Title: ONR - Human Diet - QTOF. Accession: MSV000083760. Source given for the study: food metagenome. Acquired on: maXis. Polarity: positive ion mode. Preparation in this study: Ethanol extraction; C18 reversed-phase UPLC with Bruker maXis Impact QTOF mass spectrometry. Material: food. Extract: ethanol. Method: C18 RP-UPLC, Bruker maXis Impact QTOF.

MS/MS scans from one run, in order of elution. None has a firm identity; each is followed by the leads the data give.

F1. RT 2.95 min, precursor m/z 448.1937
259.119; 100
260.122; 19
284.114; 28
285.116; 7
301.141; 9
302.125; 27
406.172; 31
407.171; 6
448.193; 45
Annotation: Tentatively NC1=NC2NCC(CNc3ccc(C(=O)NC(CCC(=O)O)C(=O)O)cc3)NC2C(=O)N1 (C19H25N7O6, [M+H]+). Likely class: Carboxylic acids and derivatives.
Ranked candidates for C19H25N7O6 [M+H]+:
- 0.58 NC1=NC2NCC(CNc3ccc(C(=O)NC(CCC(=O)O)C(=O)O)cc3)NC2C(=O)N1
- 0.42 other
Assigned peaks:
- m/z 259.119 C13H15N4O2+
- m/z 406.172 C18H24N5O6+
- m/z 448.193 precursor

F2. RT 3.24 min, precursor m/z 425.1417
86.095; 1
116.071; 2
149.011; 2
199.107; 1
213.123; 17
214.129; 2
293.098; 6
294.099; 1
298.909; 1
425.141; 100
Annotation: Precursor loses C5H8O4 to 293.098. Small ions: 116.071 C5H10NO2+, 86.095 C5H12N+. No confident formula. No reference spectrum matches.

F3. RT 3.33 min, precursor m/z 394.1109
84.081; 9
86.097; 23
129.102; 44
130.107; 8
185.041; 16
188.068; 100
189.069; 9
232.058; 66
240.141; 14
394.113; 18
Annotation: Ion C16H21NNaO9+, likely [M+Na]+ of C16H21NO9; structure open.
Ranked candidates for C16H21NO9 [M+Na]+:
- 0.45 O=C(NC(Cc1ccccc1)C(=O)O)OC1OC(CO)C(O)C(O)C1O
- 0.55 other
Assigned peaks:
- m/z 84.081 C5H10N+
- m/z 86.097 C5H12N+
- m/z 185.041 C6H10NaO5+
- m/z 188.068 C9H11NNaO2+
- m/z 232.058 C10H11NNaO4+
- m/z 394.113 precursor

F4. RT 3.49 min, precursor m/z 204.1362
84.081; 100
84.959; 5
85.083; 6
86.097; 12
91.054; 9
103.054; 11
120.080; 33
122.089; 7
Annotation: Small ions: 120.080 C8H10N+, 91.054 C7H7+, 86.097 C5H12N+, 84.081 C5H10N+. No confident formula. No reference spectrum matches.

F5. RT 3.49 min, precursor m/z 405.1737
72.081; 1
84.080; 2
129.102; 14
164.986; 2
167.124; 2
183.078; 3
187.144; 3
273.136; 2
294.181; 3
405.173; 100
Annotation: Best ion formula, uncertain: C17H26N4NaO6+. This ion alone may not settle the call.
Assigned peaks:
- m/z 72.081 C4H10N+
- m/z 84.080 C5H10N+
- m/z 129.102 C6H13N2O+
- m/z 183.078 C11H12NaO+
- m/z 187.144 C9H19N2O2+
- m/z 273.136 C16H19NO3+•
- m/z 294.181 C15H24N3O3+
- m/z 405.173 precursor

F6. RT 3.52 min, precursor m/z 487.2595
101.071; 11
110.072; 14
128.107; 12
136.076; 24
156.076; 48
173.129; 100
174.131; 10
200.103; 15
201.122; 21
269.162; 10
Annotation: Small ions: 156.076 C6H10N3O2+, 136.076 C8H10NO+, 101.071 C4H9N2O+. No confident formula. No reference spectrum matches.

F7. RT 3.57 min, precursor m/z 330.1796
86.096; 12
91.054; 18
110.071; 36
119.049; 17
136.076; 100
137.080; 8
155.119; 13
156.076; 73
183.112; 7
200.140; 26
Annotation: Small ions: 156.076 C6H10N3O2+, 136.076 C8H10NO+, 110.071 C5H8N3+, 91.054 C7H7+, 86.096 C5H12N+. No confident formula. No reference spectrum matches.

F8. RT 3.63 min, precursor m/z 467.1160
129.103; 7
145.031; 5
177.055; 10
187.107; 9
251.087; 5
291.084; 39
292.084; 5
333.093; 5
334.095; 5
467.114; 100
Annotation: Precursor loses C6H8O6 to 291.084. Small ions: 129.103 C6H13N2O+. No confident formula. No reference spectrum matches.

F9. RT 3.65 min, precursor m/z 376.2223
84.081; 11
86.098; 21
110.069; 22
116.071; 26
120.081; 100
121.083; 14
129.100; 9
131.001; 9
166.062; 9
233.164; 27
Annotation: [M+H]+ of C20H29N3O4; a weak lead is Leu-Phe-Pro, CC(C)CC(N)C(=O)NC(Cc1ccccc1)C(=O)N1CCCC1C(=O)O or something close to it.
Ranked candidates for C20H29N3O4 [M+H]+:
- 0.25 Leu-Phe-Pro, CC(C)CC(N)C(=O)NC(Cc1ccccc1)C(=O)N1CCCC1C(=O)O
- 0.09 Ile-Phe-Pro, CCC(C)C(N)C(=O)NC(Cc1ccccc1)C(=O)N1CCCC1C(=O)O
- 0.04 Phe-Leu-Pro, CC(C)CC(NC(=O)C(N)Cc1ccccc1)C(=O)N1CCCC1C(=O)O
- 0.04 Phe-Ile-Pro, CCC(C)C(NC(=O)C(N)Cc1ccccc1)C(=O)N1CCCC1C(=O)O
- 0.58 other
Assigned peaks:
- m/z 84.081 C5H10N+
- m/z 116.071 C5H10NO2+
- m/z 120.081 C8H10N+
- m/z 233.164 C14H21N2O+

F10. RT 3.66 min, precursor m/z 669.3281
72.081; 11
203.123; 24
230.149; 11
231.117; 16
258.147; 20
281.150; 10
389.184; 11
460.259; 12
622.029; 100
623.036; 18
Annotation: Small ions: 72.081 C4H10N+. No confident formula. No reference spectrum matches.

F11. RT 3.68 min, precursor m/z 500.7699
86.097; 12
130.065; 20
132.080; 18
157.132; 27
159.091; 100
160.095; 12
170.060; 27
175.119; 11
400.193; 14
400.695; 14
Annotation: Small ions: 159.091 C10H11N2+, 132.080 C9H10N+, 130.065 C9H8N+, 86.097 C5H12N+. No confident formula. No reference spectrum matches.

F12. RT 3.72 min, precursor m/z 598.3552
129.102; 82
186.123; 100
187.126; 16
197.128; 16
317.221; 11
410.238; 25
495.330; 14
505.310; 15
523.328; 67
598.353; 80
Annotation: Ion C27H48N7O8+, likely [M+H]+ of C27H47N7O8; structure open. Likely class: Polypeptides.
Assigned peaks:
- m/z 129.102 C6H13N2O+
- m/z 186.123 C8H16N3O2+
- m/z 197.128 C10H17N2O2+
- m/z 317.221 C19H29N2O2+
- m/z 410.238 C19H32N5O5+
- m/z 495.330 C24H43N6O5+
- m/z 598.353 precursor

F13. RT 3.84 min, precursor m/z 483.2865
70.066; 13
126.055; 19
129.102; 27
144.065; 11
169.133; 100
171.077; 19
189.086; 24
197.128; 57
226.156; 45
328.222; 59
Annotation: Small ions: 144.065 C6H10NO3+, 129.102 C6H13N2O+, 126.055 C6H8NO2+, 70.066 C4H8N+. Formula candidates: C28H39N2O5+ (score 0.11, explains 84%). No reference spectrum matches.

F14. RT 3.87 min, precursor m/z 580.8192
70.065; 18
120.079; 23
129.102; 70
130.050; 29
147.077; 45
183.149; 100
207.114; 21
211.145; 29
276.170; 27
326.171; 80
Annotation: Small ions: 130.050 C5H8NO3+, 70.065 C4H8N+. No confident formula. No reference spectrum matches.

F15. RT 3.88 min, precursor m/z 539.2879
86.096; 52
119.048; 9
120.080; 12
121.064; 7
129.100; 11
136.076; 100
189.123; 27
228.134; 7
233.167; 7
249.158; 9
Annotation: Small ions: 120.080 C8H10N+, 86.096 C5H12N+. No confident formula. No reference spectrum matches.
